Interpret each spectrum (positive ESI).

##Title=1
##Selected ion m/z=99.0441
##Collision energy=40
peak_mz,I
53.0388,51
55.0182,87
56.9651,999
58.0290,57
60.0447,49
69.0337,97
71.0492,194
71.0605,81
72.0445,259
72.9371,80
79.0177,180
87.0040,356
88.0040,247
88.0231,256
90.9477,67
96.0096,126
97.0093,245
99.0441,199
Composition C5H7O2+; not identified further. Possibly formed in the source. The spectrum may be mixed. Retention 72 s.

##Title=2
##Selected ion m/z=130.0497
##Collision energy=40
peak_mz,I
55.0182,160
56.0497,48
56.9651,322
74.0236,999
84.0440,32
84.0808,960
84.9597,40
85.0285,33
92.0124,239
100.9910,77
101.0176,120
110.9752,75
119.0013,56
Ion formula probably C5H8NO3+. This scan alone may not settle the call. The spectrum may be mixed. Retention 72 s.

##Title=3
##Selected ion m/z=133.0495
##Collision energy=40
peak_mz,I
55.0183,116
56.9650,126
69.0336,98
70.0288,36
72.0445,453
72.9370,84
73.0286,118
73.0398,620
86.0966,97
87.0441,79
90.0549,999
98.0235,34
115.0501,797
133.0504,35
Composition C5H9O4+; not identified further. This scan alone may not settle the call. Much of the strong signal is not assigned to this ion. The spectrum may be mixed. Retention 72 s.

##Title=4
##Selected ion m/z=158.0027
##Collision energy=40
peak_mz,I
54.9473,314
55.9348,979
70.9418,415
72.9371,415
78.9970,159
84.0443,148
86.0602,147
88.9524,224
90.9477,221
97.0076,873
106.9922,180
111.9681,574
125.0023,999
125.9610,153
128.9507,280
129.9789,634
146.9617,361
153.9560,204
Reads as inorganic or metal-containing ion. (p = 0.80). Retention 70 s.

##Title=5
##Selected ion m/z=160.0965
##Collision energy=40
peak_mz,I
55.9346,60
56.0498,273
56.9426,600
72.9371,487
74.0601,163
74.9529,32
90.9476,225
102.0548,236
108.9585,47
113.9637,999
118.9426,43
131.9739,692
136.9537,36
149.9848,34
Composition C7H14NO3+; not identified further. This scan alone may not settle the call. Much of the strong signal is not assigned to this ion. The spectrum may be mixed. Retention 71 s.

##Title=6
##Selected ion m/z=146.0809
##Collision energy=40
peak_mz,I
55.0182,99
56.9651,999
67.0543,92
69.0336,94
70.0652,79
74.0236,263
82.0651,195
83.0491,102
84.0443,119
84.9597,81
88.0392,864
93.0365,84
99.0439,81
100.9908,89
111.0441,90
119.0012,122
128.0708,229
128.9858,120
Composition C6H12NO3+; not identified further. (p = 0.97). Retention 71 s.

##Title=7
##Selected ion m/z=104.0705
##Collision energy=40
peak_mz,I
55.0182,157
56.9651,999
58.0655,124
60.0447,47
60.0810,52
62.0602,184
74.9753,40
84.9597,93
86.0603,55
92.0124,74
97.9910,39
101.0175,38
Peaks explained: 86.0603 C4H8NO+, 62.0602 C2H8NO+, 58.0655 C3H8N+, 55.0182 C3H3O+. Likely formula C4H9NO2 ([M+H]+, ion C4H10NO2+). Much of the strong signal is not assigned to this ion. The spectrum may be mixed. Retention 72 s.

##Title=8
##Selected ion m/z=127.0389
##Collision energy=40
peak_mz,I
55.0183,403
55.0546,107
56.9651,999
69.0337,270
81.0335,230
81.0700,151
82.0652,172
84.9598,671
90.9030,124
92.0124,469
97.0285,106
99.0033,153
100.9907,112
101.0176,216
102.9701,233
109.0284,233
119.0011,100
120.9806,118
Ion formula probably C6H7O3+. This scan alone may not settle the call. Much of the strong signal is not assigned to this ion. The spectrum may be mixed. Retention 71 s.

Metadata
Sample origin: Canis lupus familiaris
Instrument: Thermo Q Exactive Orbitrap
Run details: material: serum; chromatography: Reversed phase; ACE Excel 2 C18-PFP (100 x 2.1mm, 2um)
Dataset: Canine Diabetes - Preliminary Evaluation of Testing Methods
